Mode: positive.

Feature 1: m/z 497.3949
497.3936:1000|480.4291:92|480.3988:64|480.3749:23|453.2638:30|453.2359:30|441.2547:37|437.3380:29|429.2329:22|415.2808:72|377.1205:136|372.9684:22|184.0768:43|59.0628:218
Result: The ion is C28H53N2O5+. This ion alone may not settle the call. Eluted at 241 s.

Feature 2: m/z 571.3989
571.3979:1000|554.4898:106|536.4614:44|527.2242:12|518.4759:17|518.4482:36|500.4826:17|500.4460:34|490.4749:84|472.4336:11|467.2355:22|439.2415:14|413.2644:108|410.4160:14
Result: Tentative composition C33H56NaO6+. This ion alone may not settle the call. Eluted at 250 s.

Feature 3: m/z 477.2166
477.2163:699 "precursor"|435.1694:1000 "C19H33O7P2+ (loss of C3H6)"|417.1578:319 "C19H31O6P2+ (loss of C3H8O)"|379.1077:127 "C15H25O7P2+ (loss of C7H14)"|361.0971:63 "C15H23O6P2+"|229.0020:518 "C5H11O6P2+"|183.0408:218|165.0312:124 "C5H10O4P+"|147.0180:48|117.0092:49
Result: Tentative composition C22H39O7P2+. Likely class: Benzene and substituted derivatives. (p = 0.74). Eluted at 235 s.

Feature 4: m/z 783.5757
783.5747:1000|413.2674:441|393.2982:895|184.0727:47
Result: Likely formula C46H80O8 ([M+Na]+, ion C46H80NaO8+). (p = 0.83). Eluted at 249 s.

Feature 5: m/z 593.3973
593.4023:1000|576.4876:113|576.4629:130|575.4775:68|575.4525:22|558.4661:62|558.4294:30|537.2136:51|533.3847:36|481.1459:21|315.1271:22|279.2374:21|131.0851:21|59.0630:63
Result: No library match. No formula scored well. By mass alone: 131.0851 C10H11+. Eluted at 244 s.

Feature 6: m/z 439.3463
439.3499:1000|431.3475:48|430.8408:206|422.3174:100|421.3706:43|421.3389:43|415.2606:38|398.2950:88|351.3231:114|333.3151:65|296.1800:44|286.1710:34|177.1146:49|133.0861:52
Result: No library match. No formula scored well. Neutral losses: NH3 to 422.3174. By mass alone: 133.0861 C6H13O3+. Often a marker: 133.0861 (polyethylene glycol unit); isomers are possible. Eluted at 235 s.

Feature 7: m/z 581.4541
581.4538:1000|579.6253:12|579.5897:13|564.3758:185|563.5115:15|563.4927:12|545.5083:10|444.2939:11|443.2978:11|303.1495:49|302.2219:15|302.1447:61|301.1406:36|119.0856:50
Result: Tentative composition C36H62NaO4+. This ion alone may not settle the call. Eluted at 231 s.

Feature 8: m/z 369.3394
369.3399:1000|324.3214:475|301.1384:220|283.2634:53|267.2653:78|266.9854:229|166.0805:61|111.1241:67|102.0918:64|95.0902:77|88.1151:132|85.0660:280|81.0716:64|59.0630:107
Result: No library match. No formula scored well. By mass alone: 102.0918 C5H12NO+. Eluted at 240 s.

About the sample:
Sample: method: reversed-phase LC-MS QTOF positive mode; run type: pooled QC
Dataset: Metabolomics Workbench ST000744 - GNPS - Metabolomics of intensive weight management clinic (IWMC) weight loss
